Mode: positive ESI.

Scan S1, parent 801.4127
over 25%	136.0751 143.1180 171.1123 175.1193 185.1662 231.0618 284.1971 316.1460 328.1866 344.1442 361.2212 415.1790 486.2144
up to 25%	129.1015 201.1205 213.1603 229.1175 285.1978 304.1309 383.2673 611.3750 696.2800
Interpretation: Small ions: 143.1180 C7H15N2O+, 136.0751 C8H10NO+. Often a marker: 136.0751 (tyrosine immonium); isomers are possible. Eluted at 4.6 min.

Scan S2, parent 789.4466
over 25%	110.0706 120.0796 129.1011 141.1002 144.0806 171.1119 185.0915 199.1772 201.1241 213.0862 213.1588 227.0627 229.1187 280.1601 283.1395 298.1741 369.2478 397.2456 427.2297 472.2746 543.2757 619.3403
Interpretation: C38H61N8O10+; most likely C38H60N8O10 as [M+H]+. No structure assigned. A better scan would help confirm this. Eluted at 4.8 min.
Peak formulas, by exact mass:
- m/z 110.0706 C5H8N3+
- m/z 144.0806 C10H10N+
- m/z 171.1119 C8H15N2O2+
- m/z 185.0915 C8H13N2O3+
- m/z 201.1241 C12H15N3+•
- m/z 213.1588 C11H21N2O2+
- m/z 229.1187 C11H13N6+
- m/z 280.1601 C9H22N5O5+
- m/z 298.1741 C14H24N3O4+
- m/z 472.2746 C21H38N5O7+

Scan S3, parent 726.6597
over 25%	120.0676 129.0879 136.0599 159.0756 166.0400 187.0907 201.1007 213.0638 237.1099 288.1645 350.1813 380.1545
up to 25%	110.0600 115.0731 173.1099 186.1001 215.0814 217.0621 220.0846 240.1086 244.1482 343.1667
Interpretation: Small ions: 159.0756 C6H11N2O3+, 110.0600 C6H8NO+. Eluted at 4.9 min.

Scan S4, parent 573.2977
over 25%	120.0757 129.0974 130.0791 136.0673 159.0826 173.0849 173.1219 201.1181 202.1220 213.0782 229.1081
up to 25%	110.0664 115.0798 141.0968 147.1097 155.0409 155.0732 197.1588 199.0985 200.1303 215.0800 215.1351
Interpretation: Unknown. Eluted at 4.4 min.

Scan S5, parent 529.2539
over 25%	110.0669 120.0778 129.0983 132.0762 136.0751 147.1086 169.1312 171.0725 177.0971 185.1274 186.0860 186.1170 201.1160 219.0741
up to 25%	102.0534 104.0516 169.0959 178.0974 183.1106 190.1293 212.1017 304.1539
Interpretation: Small ions: 136.0751 C8H10NO+. Often a marker: 136.0751 (tyrosine immonium); isomers are possible. Eluted at 4.5 min.

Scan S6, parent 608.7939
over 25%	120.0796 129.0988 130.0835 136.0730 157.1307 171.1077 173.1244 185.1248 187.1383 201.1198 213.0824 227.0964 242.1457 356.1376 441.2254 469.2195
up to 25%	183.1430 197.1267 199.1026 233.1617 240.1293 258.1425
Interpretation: No annotation. Eluted at 4.6 min.

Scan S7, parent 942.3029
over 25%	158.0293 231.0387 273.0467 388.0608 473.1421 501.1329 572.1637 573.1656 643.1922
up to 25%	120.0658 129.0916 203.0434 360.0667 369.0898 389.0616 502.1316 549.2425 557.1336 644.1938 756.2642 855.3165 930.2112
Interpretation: Unknown. Eluted at 4.8 min.

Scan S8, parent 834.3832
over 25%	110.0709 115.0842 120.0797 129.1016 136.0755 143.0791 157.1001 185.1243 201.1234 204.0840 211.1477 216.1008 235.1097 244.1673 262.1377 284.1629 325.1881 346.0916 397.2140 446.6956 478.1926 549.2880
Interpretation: Small ions: 157.1001 C12H13+, 136.0755 C8H10NO+. Often a marker: 136.0755 (tyrosine immonium); isomers are possible. Eluted at 4.8 min.

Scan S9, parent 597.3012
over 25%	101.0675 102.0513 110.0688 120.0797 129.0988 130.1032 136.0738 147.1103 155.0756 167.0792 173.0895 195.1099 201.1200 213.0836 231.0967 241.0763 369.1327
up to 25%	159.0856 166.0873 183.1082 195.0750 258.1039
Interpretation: Unassigned. Eluted at 4.5 min.

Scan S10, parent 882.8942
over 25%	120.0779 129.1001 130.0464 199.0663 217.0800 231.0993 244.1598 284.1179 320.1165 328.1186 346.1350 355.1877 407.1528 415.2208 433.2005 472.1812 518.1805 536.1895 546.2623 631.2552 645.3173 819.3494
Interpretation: Unknown. Eluted at 4.3 min.

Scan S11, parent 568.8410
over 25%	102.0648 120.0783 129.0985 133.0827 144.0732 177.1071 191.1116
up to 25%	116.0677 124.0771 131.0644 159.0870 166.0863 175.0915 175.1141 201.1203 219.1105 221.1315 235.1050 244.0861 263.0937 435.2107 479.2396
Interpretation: Small ions: 166.0863 C9H12NO2+, 102.0648 C3H8N3O+. Eluted at 4.9 min.

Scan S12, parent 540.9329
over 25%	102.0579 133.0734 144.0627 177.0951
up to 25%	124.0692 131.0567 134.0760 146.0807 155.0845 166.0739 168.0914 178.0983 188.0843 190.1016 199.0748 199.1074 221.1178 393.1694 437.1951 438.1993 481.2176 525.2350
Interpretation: Small ions: 155.0845 C12H11+, 146.0807 C6H12NO3+. Eluted at 5.4 min.

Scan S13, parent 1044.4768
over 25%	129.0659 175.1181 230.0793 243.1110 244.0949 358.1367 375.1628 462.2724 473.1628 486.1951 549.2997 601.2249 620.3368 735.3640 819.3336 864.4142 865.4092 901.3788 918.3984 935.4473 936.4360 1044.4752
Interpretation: Mass differences fit C6H12O6 to 864.4142. Eluted at 5.0 min.

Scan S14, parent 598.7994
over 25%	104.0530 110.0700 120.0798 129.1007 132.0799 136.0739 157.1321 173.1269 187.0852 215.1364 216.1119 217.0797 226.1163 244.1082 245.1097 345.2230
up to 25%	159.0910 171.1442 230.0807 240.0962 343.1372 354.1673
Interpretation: Small ions: 159.0910 C10H11N2+, 132.0799 C9H10N+, 110.0700 C5H8N3+. Often a marker: 159.0910 (tryptophan immonium), 110.0700 (histidine immonium); isomers are possible. Eluted at 4.6 min.

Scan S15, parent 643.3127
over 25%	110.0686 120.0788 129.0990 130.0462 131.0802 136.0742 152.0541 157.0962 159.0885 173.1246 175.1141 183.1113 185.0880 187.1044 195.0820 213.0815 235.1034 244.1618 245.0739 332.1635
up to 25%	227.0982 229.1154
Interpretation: Small ions: 131.0802 C5H11N2O2+. Eluted at 4.5 min.

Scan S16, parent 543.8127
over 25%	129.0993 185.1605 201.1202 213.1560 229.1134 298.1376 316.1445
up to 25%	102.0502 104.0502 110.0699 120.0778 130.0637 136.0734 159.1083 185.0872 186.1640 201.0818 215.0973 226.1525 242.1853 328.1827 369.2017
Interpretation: Small ions: 130.0637 C9H8N+, 110.0699 C5H8N3+. Eluted at 4.5 min.

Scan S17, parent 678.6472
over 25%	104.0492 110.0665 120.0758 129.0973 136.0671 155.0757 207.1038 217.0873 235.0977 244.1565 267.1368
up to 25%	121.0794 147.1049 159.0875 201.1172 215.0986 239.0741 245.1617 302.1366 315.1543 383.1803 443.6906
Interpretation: Small ions: 104.0492 C7H6N+. Eluted at 4.7 min.

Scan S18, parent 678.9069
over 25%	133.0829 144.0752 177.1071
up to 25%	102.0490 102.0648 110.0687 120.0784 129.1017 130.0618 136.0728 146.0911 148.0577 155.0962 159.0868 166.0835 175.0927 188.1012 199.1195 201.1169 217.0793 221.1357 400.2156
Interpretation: Small ions: 146.0911 C5H12N3O2+, 102.0648 C3H8N3O+. Eluted at 5.2 min.

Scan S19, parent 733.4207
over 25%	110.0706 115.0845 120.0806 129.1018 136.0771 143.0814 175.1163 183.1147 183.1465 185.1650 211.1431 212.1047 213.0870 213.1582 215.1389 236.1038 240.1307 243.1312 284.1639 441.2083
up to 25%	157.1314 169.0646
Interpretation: Small ions: 110.0706 C5H8N3+. Often a marker: 110.0706 (histidine immonium); isomers are possible. Eluted at 4.6 min.

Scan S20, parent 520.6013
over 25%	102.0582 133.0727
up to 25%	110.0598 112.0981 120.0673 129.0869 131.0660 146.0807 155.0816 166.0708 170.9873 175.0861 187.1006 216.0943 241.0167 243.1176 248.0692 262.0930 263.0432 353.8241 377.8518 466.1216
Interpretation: Small ions: 146.0807 C6H12NO3+, 110.0598 C6H8NO+. Eluted at 5.4 min.

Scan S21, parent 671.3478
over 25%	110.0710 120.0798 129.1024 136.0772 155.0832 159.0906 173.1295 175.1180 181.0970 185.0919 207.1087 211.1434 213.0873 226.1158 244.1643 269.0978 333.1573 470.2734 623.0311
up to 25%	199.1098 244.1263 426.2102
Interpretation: Small ions: 159.0906 C10H11N2+. Often a marker: 159.0906 (tryptophan immonium); isomers are possible. Eluted at 4.7 min.

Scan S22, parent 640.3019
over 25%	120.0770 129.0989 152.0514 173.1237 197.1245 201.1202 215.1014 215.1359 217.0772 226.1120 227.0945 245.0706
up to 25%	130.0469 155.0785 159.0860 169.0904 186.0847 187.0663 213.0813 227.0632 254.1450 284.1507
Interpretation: Not annotated. Eluted at 4.5 min.

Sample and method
Species: Homo sapiens
MS platform: maXis
Method: aqueous extract, maXis
Material: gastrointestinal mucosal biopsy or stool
Study: Human dataset
MassIVE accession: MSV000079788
